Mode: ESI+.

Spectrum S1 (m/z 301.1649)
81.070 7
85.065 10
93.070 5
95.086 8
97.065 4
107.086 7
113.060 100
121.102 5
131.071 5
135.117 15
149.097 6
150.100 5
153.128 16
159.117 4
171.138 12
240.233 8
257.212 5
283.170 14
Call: Ion formula probably C15H25O6+. Estimated probability 0.72. Observed at 9.3 min.
Assigned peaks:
  m/z 81.070 C6H9+
  m/z 85.065 C5H9O+
  m/z 93.070 C7H9+
  m/z 95.086 C7H11+
  m/z 97.065 C6H9O+
  m/z 107.086 C8H11+
  m/z 113.060 C6H9O2+
  m/z 121.102 C9H13+
  m/z 131.071 C6H11O3+
  m/z 135.117 C10H15+
  m/z 149.097 C10H13O+
  m/z 153.128 C10H17O+
  m/z 159.117 C12H15+
  m/z 171.138 C10H19O2+

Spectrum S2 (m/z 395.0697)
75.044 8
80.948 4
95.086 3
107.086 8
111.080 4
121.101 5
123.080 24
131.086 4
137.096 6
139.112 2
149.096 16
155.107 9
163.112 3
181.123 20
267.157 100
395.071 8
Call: Small ions: 155.107 C9H15O2+, 149.096 C10H13O+, 137.096 C9H13O+, 123.080 C8H11O+, 121.101 C9H13+, 107.086 C8H11+, 75.044 C3H7O2+. No confident formula. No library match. Observed at 9.0 min.

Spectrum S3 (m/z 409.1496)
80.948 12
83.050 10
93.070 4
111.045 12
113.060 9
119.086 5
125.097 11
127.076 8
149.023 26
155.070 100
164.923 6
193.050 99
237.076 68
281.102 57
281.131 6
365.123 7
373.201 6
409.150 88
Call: [M+H]+ of C20H24O9; a weak lead is O=C1CCCCC(=O)OCCOC(=O)c2ccccc2C(=O)OCCOCCO1 or something close to it. Class: Carboxylic acids and derivatives. Estimated probability 0.51. Observed at 8.8 min.
Assigned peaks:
  m/z 83.050 C5H7O+
  m/z 93.070 C7H9+
  m/z 111.045 C6H7O2+
  m/z 113.060 C6H9O2+
  m/z 119.086 C9H11+
  m/z 125.097 C8H13O+
  m/z 127.076 C7H11O2+
  m/z 149.023 C8H5O3+
  m/z 155.070 C8H11O3+
  m/z 193.050 C10H9O4+
  m/z 237.076 C12H13O5+
  m/z 281.102 C14H17O6+
  m/z 365.123 C18H21O8+
  m/z 409.150 precursor
Ranked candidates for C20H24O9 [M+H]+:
  O=C1CCCCC(=O)OCCOC(=O)c2ccccc2C(=O)OCCOCCO1 13%
  O=C1CCCCC(=O)OCCOC(=O)c2cccc(c2)C(=O)OCCOCCO1 11%
  none of these 76%

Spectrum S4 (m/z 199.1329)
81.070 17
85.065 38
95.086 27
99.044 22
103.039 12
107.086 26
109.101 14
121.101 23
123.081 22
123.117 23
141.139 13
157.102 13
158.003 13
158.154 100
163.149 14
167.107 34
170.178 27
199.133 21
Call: Ion C11H19O3+, likely [M+H]+ of C11H18O3; structure open. Estimated probability 0.87. Observed at 8.5 min.
Assigned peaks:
  m/z 81.070 C6H9+
  m/z 85.065 C5H9O+
  m/z 95.086 C7H11+
  m/z 99.044 C5H7O2+
  m/z 103.039 C4H7O3+
  m/z 107.086 C8H11+
  m/z 109.101 C8H13+
  m/z 121.101 C9H13+
  m/z 123.081 C8H11O+
  m/z 123.117 C9H15+
  m/z 167.107 C10H15O2+
  m/z 199.133 precursor

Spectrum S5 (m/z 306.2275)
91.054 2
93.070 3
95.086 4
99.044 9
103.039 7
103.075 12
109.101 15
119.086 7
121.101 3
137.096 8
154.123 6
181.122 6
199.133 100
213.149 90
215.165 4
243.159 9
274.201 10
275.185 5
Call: Ion formula probably C15H32NO5+. Another ion of the same compound would help confirm this. Estimated probability 0.90. Observed at 9.4 min.
Assigned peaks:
  m/z 95.086 C7H11+
  m/z 99.044 C5H7O2+
  m/z 103.039 C4H7O3+
  m/z 103.075 C5H11O2+
  m/z 109.101 C8H13+
  m/z 119.086 C9H11+
  m/z 137.096 C9H13O+
  m/z 154.123 C9H16NO+
  m/z 213.149 C12H21O3+
  m/z 243.159 C13H23O4+
  m/z 274.201 C14H28NO4+
  m/z 275.185 C14H27O5+

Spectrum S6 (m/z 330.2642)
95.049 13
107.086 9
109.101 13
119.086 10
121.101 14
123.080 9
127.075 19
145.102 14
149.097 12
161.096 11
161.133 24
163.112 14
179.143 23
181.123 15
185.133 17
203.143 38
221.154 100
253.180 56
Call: Ion formula probably C18H36NO4+. Estimated probability 0.75. Observed at 8.9 min.
Assigned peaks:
  m/z 95.049 C6H7O+
  m/z 107.086 C8H11+
  m/z 109.101 C8H13+
  m/z 119.086 C9H11+
  m/z 121.101 C9H13+
  m/z 123.080 C8H11O+
  m/z 127.075 C7H11O2+
  m/z 145.102 C11H13+
  m/z 149.097 C10H13O+
  m/z 161.096 C11H13O+
  m/z 161.133 C12H17+
  m/z 163.112 C11H15O+
  m/z 179.143 C12H19O+
  m/z 181.123 C11H17O2+
  m/z 253.180 C15H25O3+

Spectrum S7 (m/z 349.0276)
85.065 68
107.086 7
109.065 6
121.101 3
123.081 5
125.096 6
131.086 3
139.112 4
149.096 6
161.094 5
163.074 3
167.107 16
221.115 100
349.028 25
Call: Small ions: 125.096 C8H13O+, 123.081 C8H11O+, 109.065 C7H9O+, 107.086 C8H11+, 85.065 C5H9O+. No confident formula. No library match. Observed at 9.3 min.

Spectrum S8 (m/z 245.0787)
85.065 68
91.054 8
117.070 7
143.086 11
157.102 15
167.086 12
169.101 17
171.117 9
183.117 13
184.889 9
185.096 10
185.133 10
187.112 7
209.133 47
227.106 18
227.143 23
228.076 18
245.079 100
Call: Ion formula probably C12H14NaO4+. This scan alone may not settle the call. Observed at 9.1 min.

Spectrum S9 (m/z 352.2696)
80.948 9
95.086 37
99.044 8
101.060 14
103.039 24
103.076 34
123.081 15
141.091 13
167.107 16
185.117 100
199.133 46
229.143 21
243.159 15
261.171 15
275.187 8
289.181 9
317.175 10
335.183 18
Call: Ion C17H38NO6+, likely [M+NH4]+ of C17H34O6; structure open. Class: Fatty Acyls. This scan alone may not settle the call. Estimated probability 0.89. Observed at 8.4 min.
Assigned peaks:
  m/z 95.086 C7H11+
  m/z 99.044 C5H7O2+
  m/z 101.060 C5H9O2+
  m/z 103.039 C4H7O3+
  m/z 103.076 C5H11O2+
  m/z 123.081 C8H11O+
  m/z 141.091 C8H13O2+
  m/z 167.107 C10H15O2+
  m/z 185.117 C10H17O3+
Ranked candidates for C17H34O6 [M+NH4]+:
  2-[2-[2-(2-ethoxyethoxy)ethoxy]ethoxy]ethyl heptanoate, CCCCCCC(=O)OCCOCCOCCOCCOCC 18%
  none of these 82%

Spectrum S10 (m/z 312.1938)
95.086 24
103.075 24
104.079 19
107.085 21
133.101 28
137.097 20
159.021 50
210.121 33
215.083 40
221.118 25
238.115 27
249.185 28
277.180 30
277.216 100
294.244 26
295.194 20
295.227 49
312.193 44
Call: Small ions: 137.097 C9H13O+, 133.101 C10H13+, 107.085 C8H11+, 103.075 C5H11O2+, 95.086 C7H11+. No confident formula. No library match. Observed at 9.4 min.

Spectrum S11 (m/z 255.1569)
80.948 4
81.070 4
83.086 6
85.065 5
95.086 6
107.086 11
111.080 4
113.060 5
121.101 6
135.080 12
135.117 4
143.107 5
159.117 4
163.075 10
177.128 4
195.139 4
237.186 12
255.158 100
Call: Ion C12H24NaO4+, likely [M+Na]+ of C12H24O4; structure open. Estimated probability 0.89. Observed at 8.8 min.
Assigned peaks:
  m/z 81.070 C6H9+
  m/z 83.086 C6H11+
  m/z 85.065 C5H9O+
  m/z 95.086 C7H11+
  m/z 107.086 C8H11+
  m/z 111.080 C7H11O+
  m/z 113.060 C6H9O2+
  m/z 121.101 C9H13+
  m/z 135.080 C9H11O+
  m/z 135.117 C10H15+
  m/z 143.107 C8H15O2+
  m/z 159.117 C12H15+
  m/z 177.128 C12H17O+
  m/z 195.139 C12H19O2+
  m/z 255.158 precursor

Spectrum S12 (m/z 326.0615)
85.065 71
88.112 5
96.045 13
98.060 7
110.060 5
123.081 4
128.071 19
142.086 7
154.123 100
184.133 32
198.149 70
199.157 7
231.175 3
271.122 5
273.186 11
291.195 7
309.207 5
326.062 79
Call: Small ions: 128.071 C6H10NO2+, 110.060 C6H8NO+, 98.060 C5H8NO+, 96.045 C5H6NO+, 85.065 C5H9O+. No confident formula. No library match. Observed at 9.3 min.

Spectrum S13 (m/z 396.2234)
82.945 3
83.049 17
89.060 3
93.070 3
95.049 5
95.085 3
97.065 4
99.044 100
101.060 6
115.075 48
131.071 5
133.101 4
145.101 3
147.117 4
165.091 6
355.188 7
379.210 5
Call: Ion C17H34NO9+, likely [M+NH4]+ of C17H30O9; structure open. Estimated probability 0.72. Observed at 9.6 min.
Assigned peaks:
  m/z 83.049 C5H7O+
  m/z 95.049 C6H7O+
  m/z 99.044 C5H7O2+
  m/z 101.060 C5H9O2+
  m/z 115.075 C6H11O2+
  m/z 131.071 C6H11O3+
  m/z 165.091 C10H13O2+

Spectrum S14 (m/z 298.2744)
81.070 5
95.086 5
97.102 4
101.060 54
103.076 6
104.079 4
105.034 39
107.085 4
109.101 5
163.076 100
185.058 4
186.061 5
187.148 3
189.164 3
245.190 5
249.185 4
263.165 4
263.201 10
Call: Ion formula C18H36NO2+; adduct and structure open. Observed at 9.6 min.

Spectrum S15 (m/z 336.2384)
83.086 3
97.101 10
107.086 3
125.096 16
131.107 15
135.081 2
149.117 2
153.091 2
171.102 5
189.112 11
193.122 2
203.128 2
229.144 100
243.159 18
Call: Ion C16H34NO6+, likely [M+NH4]+ of C16H30O6; structure open. Much of the strong signal is not assigned to this ion. Observed at 8.6 min.

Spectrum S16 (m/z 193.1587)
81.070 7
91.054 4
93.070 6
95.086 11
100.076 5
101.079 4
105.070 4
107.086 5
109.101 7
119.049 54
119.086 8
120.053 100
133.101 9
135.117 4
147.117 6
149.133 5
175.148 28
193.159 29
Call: Ion formula C13H21O+; adduct and structure open. Possibly formed in the source. Observed at 9.4 min.

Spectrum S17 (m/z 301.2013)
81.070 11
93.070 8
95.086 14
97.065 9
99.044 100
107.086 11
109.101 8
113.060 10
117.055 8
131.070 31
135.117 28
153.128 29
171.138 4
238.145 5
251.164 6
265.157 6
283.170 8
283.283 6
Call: Ion C16H29O5+, likely [M+H]+ of C16H28O5; structure open. Estimated probability 0.72. Observed at 9.7 min.
Assigned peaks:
  m/z 81.070 C6H9+
  m/z 93.070 C7H9+
  m/z 95.086 C7H11+
  m/z 97.065 C6H9O+
  m/z 99.044 C5H7O2+
  m/z 107.086 C8H11+
  m/z 109.101 C8H13+
  m/z 113.060 C6H9O2+
  m/z 117.055 C5H9O3+
  m/z 131.070 C6H11O3+
  m/z 135.117 C10H15+
  m/z 153.128 C10H17O+
  m/z 171.138 C10H19O2+
  m/z 251.164 C15H23O3+

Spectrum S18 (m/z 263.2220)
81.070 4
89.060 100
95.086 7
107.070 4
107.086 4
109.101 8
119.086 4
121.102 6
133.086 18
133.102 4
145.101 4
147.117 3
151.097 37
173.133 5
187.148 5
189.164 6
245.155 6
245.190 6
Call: Likely 2-[2-(2-octoxyethoxy)ethoxy]ethanol, CCCCCCCCOCCOCCOCCO (C14H30O4, [M+H]+). Class: Organooxygen compounds. Estimated probability 0.73. Observed at 9.6 min.
Assigned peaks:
  m/z 95.086 C7H11+
  m/z 107.070 C4H11O3+ from *OCCOCCO
  m/z 107.086 C8H11+
  m/z 109.101 C8H13+
  m/z 121.102 C9H13+
  m/z 151.097 C6H15O4+ from *OCCOCCOCCO
Ranked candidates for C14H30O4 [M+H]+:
  2-[2-(2-octoxyethoxy)ethoxy]ethanol, CCCCCCCCOCCOCCOCCO 73%
  2-[2-[2-(2-ethylhexoxy)ethoxy]ethoxy]ethanol, CCCCC(CC)COCCOCCOCCO 3%
  none of these 24%

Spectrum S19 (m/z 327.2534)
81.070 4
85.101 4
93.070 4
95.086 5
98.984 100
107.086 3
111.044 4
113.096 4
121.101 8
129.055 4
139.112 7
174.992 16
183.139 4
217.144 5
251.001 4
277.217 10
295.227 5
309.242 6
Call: Ion C19H35O4+, likely [M+H]+ of C19H34O4; structure open. Much of the strong signal is not assigned to this ion. Observed at 9.7 min.

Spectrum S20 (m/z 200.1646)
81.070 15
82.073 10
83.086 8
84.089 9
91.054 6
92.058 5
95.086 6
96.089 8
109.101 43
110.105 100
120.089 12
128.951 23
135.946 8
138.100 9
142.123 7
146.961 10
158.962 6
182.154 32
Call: Ion formula probably C11H22NO2+. Observed at 9.3 min.

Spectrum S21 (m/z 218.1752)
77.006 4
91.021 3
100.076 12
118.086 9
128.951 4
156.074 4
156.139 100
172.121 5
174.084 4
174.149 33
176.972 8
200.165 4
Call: Ion C11H24NO3+, likely [M+H]+ of C11H23NO3; structure open. Estimated probability 0.76. Observed at 8.7 min.
Assigned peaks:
  m/z 100.076 C5H10NO+
  m/z 118.086 C5H12NO2+
  m/z 156.139 C9H18NO+
  m/z 174.149 C9H20NO2+

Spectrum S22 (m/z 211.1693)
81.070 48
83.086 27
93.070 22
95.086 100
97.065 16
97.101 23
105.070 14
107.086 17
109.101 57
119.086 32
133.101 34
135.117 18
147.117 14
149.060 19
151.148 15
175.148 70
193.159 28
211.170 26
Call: Probably FA 13:1;O, C13H24O3, as [M+H-H2O]+. Estimated probability 0.71. Observed at 9.4 min.
Assigned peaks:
  m/z 81.070 C6H9+
  m/z 83.086 C6H11+
  m/z 93.070 C7H9+
  m/z 95.086 C7H11+
  m/z 97.065 C6H9O+
  m/z 97.101 C7H13+
  m/z 105.070 C8H9+
  m/z 107.086 C8H11+
  m/z 109.101 C8H13+
  m/z 133.101 C10H13+
  m/z 135.117 C10H15+
  m/z 147.117 C11H15+
  m/z 151.148 C11H19+
  m/z 175.148 C13H19+
  m/z 193.159 C13H21O+
  m/z 211.170 precursor

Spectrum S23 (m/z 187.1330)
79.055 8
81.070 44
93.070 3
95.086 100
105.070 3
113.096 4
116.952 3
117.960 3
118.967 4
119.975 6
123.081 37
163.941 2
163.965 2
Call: Ion C10H19O3+, likely [M+H]+ of C10H18O3; structure open. Estimated probability 0.74. Observed at 8.7 min.
Assigned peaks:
  m/z 79.055 C6H7+
  m/z 81.070 C6H9+
  m/z 95.086 C7H11+
  m/z 123.081 C8H11O+

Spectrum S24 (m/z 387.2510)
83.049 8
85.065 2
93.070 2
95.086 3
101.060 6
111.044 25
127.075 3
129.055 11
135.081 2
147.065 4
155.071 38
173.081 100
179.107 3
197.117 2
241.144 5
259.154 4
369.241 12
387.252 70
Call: Neutral losses: H2O to 369.241. Small ions: 173.081 C8H13O4+, 155.071 C8H11O3+, 129.055 C6H9O3+, 111.044 C6H7O2+, 101.060 C5H9O2+, 83.049 C5H7O+. Ranked ion formulas (unconfirmed): C22H36NaO4+ (96% of fragment height). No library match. Observed at 9.6 min.

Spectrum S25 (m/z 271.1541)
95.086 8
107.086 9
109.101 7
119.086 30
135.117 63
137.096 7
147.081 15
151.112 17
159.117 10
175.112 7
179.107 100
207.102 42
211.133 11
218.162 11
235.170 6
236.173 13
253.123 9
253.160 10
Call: Ion C14H23O5+, likely [M+H]+ of C14H22O5; structure open. Estimated probability 0.84. Observed at 9.0 min.
Assigned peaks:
  m/z 95.086 C7H11+
  m/z 107.086 C8H11+
  m/z 109.101 C8H13+
  m/z 119.086 C9H11+
  m/z 135.117 C10H15+
  m/z 137.096 C9H13O+
  m/z 147.081 C10H11O+
  m/z 151.112 C10H15O+
  m/z 159.117 C12H15+
  m/z 175.112 C12H15O+
  m/z 179.107 C11H15O2+
  m/z 207.102 C12H15O3+
  m/z 211.133 C12H19O3+

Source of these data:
Source given for the study: environmental samples
MS platform: Q Exactive
Material: reef water dissolved organic matter
Setting: coral reef
Dataset: Moorea2021 Diel PearlJam Recharge
MassIVE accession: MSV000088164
